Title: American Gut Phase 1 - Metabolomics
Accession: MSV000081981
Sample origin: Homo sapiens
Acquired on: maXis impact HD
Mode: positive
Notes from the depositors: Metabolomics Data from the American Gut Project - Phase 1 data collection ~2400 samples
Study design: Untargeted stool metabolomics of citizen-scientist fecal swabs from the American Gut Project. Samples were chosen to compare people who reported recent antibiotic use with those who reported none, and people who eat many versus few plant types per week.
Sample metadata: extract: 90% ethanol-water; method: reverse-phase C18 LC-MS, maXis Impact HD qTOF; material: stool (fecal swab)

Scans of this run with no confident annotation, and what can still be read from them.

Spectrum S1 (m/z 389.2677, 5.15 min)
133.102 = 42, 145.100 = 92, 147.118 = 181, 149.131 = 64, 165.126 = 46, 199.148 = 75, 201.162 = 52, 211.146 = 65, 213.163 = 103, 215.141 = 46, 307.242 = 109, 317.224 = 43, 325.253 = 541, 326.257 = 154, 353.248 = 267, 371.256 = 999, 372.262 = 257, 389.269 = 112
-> Composition C24H37O4+; not identified further. This scan alone may not settle the call.

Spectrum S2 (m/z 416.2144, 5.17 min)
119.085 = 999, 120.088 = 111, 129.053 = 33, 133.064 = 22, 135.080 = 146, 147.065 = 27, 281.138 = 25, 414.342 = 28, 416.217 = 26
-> By mass alone: 135.080 C9H11O+, 119.085 C9H11+.

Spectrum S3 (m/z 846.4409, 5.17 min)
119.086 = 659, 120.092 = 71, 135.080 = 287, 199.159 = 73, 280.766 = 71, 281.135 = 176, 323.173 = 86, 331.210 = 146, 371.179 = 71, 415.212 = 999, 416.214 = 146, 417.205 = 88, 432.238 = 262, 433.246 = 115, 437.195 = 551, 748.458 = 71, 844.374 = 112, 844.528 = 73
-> By mass alone: 135.080 C9H11O+, 119.086 C9H11+.

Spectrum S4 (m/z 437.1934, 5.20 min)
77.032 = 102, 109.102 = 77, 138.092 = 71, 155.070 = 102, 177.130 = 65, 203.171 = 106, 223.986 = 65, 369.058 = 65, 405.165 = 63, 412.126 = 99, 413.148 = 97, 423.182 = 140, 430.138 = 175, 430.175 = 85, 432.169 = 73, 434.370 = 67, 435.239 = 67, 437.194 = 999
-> Ion formula probably C24H30NaO6+.

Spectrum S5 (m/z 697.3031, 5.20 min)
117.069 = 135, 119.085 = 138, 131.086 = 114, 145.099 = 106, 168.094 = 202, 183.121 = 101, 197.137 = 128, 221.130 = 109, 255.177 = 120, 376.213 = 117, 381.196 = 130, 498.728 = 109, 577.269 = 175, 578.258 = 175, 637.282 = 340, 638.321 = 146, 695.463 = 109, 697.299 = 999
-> Ion formula probably C32H50NaO15+. This scan alone may not settle the call.

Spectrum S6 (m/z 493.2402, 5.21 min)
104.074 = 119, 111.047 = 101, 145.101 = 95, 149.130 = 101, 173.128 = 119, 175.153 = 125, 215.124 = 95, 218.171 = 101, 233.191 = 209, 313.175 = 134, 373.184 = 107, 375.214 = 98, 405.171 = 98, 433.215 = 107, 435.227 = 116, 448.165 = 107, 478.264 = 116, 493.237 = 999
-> Ion formula probably C24H38NaO9+.

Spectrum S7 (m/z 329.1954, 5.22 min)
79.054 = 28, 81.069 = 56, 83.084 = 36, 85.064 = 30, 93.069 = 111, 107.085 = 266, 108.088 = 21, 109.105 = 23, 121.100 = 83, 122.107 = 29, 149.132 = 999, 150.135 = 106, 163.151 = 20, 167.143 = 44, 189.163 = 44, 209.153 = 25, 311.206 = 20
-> C17H29O6+; most likely C17H28O6 as [M+H]+. No structure assigned. Likely class: Carboxylic acids and derivatives.
Peak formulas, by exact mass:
  81.069: C6H9+
  93.069: C7H9+
  107.085: C8H11+
  149.132: C11H17+
  167.143: C11H19O+
  189.163: C14H21+

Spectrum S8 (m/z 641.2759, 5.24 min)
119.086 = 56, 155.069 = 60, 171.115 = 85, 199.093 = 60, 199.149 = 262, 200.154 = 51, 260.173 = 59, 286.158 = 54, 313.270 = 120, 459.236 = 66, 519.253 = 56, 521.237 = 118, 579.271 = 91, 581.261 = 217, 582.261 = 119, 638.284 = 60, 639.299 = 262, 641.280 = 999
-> Ion formula probably C29H46NaO14+. This scan alone may not settle the call.

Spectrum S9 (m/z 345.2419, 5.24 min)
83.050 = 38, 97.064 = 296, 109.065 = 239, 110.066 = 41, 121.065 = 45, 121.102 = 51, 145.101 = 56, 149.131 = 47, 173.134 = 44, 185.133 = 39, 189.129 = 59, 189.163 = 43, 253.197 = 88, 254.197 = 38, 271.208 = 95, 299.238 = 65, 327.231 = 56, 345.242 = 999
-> Tentatively Testosterone propionate, CCC(=O)OC1CCC2C3CCC4=CC(=O)CCC4(C)C3CCC12C or a related isomer (C22H32O3, [M+H]+). Likely class: Steroids and steroid derivatives. This scan alone may not settle the call.
Peak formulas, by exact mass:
  97.064: C6H9O+
  109.065: C7H9O+
  121.065: C8H9O+
  145.101: C11H13+
  149.131: C11H17+
  189.163: C14H21+
  299.238: C21H31O+ loss of CH2O2
  327.231: C22H31O2+ loss of H2O
  345.242: precursor
Possible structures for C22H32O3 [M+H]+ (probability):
  Testosterone propionate, CCC(=O)OC1CCC2C3CCC4=CC(=O)CCC4(C)C3CCC12C: 0.31
  3-oxo-23,24-bisnor-4-cholenoate, CC(C(=O)O)C1CCC2C3CCC4=CC(=O)CCC4(C)C3CCC12C: 0.12
  CC1CC2C3CCC4=CC(=O)CCC4(C)C3CCC2(C)C1C(=O)CO: 0.03
  CC12CCC(=O)C=C1CCC1C2CCC2(C)C(C(=O)CCO)CCC12: 0.03
  none of these: 0.51

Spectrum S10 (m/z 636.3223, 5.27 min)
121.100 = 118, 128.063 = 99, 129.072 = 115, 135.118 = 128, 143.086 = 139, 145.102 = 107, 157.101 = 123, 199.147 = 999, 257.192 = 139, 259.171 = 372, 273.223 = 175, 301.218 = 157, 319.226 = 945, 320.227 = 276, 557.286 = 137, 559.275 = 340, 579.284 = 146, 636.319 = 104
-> Ion formula probably C29H50NO14+. Another ion of the same compound would help confirm this.
Peak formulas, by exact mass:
  143.086: C11H11+
  145.102: C11H13+
  157.101: C12H13+
  199.147: C15H19+
  319.226: C20H31O3+
  559.275: C27H43O12+ loss of C2H7NO2
  636.319: precursor

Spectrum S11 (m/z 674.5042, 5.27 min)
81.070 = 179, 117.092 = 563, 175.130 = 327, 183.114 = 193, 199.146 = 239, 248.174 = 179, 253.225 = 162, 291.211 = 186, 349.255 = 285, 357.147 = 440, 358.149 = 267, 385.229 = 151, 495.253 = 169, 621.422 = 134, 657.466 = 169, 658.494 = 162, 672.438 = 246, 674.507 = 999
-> Ion formula probably C33H72NO12+. This scan alone may not settle the call.

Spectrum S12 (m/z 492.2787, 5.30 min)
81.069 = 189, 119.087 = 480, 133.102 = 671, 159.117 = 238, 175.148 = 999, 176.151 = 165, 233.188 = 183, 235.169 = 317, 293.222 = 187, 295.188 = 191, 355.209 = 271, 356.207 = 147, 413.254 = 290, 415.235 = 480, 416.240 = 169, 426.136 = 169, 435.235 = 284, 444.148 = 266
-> Composition C23H42NO10+; not identified further. This scan alone may not settle the call.

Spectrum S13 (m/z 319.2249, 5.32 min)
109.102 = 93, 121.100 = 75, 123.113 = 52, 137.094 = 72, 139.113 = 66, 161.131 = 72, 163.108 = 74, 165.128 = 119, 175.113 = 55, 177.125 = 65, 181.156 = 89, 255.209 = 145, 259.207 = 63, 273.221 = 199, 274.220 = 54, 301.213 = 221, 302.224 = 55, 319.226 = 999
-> Ion formula probably C20H31O3+. This scan alone may not settle the call.

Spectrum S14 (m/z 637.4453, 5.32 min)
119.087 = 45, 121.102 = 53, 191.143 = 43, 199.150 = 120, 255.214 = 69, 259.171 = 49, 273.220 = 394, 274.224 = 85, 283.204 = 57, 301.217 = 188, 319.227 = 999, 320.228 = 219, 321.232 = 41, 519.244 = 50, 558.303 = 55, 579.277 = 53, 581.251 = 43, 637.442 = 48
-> Ion formula probably C40H61O6+. This scan alone may not settle the call.
Peak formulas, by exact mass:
  121.102: C9H13+
  191.143: C13H19O+
  273.220: C19H29O+
  283.204: C20H27O+
  301.217: C20H29O2+
  319.227: C20H31O3+
  637.442: precursor

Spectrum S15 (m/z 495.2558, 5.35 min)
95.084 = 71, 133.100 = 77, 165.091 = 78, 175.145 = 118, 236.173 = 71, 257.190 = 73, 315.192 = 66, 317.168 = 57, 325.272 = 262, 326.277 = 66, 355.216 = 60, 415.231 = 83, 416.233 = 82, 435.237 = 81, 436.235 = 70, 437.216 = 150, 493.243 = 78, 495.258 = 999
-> Ion formula probably C24H40NaO9+.

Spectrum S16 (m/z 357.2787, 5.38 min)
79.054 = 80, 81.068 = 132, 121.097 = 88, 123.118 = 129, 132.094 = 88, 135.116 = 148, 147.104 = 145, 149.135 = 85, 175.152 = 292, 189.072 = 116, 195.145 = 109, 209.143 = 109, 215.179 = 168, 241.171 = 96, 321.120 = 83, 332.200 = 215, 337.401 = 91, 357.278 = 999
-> Ion formula probably C24H37O2+.

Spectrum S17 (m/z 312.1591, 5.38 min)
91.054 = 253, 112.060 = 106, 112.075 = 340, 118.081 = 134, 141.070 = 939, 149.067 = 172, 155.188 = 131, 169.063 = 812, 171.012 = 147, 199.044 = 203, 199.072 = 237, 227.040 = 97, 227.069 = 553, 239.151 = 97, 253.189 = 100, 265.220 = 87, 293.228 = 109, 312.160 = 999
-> [M+H]+ of C19H21NO3, probably Piperettine, O=C(C=CC=CC=Cc1ccc2c(c1)OCO2)N1CCCCC1.

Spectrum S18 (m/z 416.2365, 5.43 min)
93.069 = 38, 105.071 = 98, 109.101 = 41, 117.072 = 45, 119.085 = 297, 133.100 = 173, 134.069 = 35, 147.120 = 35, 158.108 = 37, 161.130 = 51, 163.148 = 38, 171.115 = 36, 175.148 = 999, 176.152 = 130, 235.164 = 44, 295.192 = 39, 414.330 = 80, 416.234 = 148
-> Tentatively Cc1cc(C(C)(C)C)cc(C)c1CN1CCN(c2ccc(S(N)(=O)=O)cc2)CC1 (C23H33N3O2S, [M+H]+).
Peak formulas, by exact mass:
  109.101: C8H13+
  117.072: C6H13S+
  119.085: C9H11+
  133.100: C10H13+
  175.148: C13H19+
  416.234: precursor
Possible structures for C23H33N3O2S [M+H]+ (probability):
  Cc1cc(C(C)(C)C)cc(C)c1CN1CCN(c2ccc(S(N)(=O)=O)cc2)CC1: 0.50
  none of these: 0.50

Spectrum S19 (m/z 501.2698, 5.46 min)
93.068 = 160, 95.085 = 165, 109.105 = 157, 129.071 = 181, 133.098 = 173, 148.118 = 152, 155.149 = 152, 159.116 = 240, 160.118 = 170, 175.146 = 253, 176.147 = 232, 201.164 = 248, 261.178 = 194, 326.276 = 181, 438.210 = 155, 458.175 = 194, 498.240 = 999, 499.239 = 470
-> Ion formula probably C25H41O10+. This scan alone may not settle the call. Much of the strong signal is not assigned to this ion.

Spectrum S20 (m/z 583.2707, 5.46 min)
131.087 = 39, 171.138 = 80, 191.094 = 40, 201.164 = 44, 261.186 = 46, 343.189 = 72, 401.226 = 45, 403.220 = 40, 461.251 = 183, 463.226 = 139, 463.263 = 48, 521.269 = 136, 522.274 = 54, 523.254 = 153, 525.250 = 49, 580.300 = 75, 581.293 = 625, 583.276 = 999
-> By mass alone: 171.138 C10H19O2+.

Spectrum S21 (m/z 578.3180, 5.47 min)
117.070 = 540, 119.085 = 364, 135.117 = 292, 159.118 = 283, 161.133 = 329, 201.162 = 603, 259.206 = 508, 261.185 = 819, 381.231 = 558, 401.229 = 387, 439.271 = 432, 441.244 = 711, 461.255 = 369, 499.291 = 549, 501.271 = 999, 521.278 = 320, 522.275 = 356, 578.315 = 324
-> Ion formula probably C27H48NO12+. This scan alone may not settle the call.

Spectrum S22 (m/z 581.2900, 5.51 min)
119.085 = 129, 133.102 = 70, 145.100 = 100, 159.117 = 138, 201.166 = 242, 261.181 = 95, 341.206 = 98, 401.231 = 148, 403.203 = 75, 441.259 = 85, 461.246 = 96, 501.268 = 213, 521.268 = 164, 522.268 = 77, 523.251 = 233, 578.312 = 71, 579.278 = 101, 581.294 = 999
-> Ion formula probably C28H46NaO11+. This scan alone may not settle the call.

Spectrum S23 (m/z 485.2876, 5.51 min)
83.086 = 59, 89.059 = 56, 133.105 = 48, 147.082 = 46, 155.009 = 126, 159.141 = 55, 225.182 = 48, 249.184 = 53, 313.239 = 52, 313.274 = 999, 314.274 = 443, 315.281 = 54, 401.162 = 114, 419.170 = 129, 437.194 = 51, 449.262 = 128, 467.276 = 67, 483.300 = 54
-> Probably LPG 16:0, C22H45O9P, as [M+H]+.
Peak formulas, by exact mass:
  83.086: C6H11+
  89.059: C4H9O2+
  249.184: C16H25O2+
  313.274: C19H37O3+
  467.276: C22H44O8P+ loss of H2O

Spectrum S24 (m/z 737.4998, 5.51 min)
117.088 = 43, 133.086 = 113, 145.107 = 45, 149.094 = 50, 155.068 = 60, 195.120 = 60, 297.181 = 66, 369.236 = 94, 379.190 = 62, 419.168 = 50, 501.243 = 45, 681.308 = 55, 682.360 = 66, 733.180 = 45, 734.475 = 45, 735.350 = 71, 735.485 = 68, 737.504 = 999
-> Composition C36H74NaO13+; not identified further. Another ion of the same compound would help confirm this.

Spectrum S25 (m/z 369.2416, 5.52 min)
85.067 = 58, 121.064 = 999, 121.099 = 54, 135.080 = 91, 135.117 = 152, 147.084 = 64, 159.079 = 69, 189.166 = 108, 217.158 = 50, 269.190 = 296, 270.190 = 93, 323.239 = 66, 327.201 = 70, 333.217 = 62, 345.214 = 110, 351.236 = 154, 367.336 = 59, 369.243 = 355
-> Ion formula probably C24H33O3+. This scan alone may not settle the call.
Peak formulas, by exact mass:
  121.064: C8H9O+
  135.080: C9H11O+
  135.117: C10H15+
  217.158: C15H21O+
  269.190: C19H25O+
  369.243: precursor
Possible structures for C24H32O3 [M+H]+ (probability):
  CCC=CCOC1CC2C(CCC3(C)C(=O)CCC23)C2(C)C=CC(=O)C=C12: 0.08
  CC12C=CC(=O)C=C1CCC1C2CCC2(C)C(OC3=CCCC3O)CCC12 (in silico): 0.04
  C=CCC1CC2=CC(=O)C=CC2(C)C2CCC3(C)C(OC(C)=O)CCC3C12: 0.04
  3-Oxochola-1,4,6-trien-24-oic acid, CC(CCC(=O)O)C1CCC2C3C=CC4=CC(=O)C=CC4(C)C3CCC12C: 0.04
  CC(C=CC(=O)O)C1CCC2C3CCC4=CC(=O)C=CC4(C)C3CCC12C: 0.04
  none of these: 0.76
